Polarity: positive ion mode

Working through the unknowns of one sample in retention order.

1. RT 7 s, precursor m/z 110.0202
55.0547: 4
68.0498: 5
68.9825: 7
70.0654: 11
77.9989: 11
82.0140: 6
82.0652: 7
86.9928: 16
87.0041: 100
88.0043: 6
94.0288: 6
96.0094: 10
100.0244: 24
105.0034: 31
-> Probably not a sample metabolite as such: magnesium adduct ion, MgC2H4N3O+.

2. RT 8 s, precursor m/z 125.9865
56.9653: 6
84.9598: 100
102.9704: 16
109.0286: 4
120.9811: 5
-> Probably not a sample metabolite as such: calcium adduct ion, CaC3H4NO2+.

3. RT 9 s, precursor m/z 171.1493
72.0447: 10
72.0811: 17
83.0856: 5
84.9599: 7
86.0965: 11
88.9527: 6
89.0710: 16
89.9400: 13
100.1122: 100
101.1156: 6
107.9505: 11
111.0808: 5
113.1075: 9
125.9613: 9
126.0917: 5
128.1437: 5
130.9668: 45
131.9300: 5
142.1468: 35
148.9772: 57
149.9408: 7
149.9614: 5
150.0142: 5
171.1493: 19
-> C9H19N2O+; most likely C9H18N2O as [M+H]+. No structure assigned.
Fragment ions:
171.1493 precursor
128.1437 C8H18N+
126.0917 C7H12NO+
113.1075 C6H13N2+
111.0808 C7H11O+
100.1122 C6H14N+
89.0710 C3H9N2O+
86.0965 C5H12N+
83.0856 C6H11+
72.0811 C4H10N+
72.0447 C3H6NO+

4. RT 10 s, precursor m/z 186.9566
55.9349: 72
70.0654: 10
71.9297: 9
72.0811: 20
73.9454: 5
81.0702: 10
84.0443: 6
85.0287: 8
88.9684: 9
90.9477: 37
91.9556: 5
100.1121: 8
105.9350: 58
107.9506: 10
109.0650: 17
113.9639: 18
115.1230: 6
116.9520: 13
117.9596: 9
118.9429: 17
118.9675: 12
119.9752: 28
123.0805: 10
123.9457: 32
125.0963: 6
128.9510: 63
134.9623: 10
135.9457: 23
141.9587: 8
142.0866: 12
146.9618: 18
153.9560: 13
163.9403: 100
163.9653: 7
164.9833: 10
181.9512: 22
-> Likely inorganic or metal-containing ion.

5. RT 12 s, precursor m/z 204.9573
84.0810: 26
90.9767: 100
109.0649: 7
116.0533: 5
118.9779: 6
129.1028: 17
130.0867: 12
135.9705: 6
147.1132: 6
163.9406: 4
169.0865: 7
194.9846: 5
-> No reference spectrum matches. No confident formula.

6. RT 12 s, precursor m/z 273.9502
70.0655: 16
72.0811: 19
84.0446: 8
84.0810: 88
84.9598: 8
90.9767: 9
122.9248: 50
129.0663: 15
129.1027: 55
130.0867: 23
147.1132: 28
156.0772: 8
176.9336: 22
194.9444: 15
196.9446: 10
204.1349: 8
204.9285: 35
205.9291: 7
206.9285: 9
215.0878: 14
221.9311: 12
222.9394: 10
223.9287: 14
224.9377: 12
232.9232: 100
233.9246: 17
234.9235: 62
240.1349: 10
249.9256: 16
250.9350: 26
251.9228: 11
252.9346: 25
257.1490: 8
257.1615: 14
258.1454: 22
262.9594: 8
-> Likely inorganic or metal-containing ion.

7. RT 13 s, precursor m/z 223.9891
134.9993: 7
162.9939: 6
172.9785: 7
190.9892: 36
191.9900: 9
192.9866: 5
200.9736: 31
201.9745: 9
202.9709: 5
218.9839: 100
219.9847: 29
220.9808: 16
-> Likely metal adduct ion.

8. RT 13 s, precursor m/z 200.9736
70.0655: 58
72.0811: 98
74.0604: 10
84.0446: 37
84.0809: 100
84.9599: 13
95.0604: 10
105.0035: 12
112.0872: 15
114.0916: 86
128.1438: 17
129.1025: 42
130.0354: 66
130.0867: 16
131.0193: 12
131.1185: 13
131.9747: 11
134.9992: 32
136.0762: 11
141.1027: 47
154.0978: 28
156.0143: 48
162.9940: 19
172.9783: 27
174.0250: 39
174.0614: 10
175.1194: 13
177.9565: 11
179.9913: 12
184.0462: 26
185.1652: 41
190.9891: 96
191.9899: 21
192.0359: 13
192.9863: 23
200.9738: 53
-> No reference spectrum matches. No confident formula. Precursor loses CO to 172.9783.

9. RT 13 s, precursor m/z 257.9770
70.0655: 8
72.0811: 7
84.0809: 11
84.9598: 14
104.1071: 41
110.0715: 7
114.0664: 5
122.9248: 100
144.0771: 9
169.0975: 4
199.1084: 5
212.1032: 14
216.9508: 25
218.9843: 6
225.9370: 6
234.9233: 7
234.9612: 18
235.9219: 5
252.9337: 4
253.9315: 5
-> Likely inorganic or metal-containing ion. This scan alone may not settle the call.

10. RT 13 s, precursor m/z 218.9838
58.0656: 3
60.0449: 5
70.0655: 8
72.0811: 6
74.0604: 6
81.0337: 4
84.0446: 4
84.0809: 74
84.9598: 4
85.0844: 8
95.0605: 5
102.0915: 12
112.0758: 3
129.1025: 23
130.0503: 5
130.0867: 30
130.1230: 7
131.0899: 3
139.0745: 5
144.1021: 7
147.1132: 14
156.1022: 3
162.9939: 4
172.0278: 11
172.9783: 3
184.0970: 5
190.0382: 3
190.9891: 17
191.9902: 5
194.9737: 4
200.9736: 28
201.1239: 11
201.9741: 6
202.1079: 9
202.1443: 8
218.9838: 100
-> Tentative composition C7H4N2NaO3S+. The call may need more than this one scan.

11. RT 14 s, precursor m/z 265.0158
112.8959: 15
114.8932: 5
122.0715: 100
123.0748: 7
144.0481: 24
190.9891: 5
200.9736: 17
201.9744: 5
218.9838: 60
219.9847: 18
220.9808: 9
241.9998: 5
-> Likely inorganic or metal-containing ion. This scan alone may not settle the call.

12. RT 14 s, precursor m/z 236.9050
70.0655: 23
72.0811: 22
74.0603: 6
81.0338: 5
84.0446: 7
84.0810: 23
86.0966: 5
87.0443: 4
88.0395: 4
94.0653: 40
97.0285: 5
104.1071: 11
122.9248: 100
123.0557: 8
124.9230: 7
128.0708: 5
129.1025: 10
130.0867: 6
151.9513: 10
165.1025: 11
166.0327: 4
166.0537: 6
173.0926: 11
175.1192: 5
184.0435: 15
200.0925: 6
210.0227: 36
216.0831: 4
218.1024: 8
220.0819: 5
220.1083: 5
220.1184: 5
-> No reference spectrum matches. No confident formula.

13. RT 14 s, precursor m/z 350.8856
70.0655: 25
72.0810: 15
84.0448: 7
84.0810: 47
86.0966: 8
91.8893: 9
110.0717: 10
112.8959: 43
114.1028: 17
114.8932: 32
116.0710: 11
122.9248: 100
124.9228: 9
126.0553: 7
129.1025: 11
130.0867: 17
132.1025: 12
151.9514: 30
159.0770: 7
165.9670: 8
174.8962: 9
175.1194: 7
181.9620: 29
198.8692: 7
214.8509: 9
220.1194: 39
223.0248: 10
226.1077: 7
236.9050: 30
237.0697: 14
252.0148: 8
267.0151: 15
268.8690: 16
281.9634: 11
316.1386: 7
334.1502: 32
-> Likely inorganic or metal-containing ion. This scan alone may not settle the call.

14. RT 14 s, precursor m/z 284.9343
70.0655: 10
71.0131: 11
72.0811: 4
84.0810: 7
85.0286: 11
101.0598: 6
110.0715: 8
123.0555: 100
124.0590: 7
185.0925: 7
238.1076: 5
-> Likely inorganic or metal-containing ion. This scan alone may not settle the call.

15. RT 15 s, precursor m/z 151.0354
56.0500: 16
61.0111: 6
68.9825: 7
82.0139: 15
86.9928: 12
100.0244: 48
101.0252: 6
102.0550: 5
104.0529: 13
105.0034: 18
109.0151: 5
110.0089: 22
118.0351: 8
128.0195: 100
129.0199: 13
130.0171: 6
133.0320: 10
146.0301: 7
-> Probably not a sample metabolite as such: magnesium adduct ion, MgC5H7N2O2+.
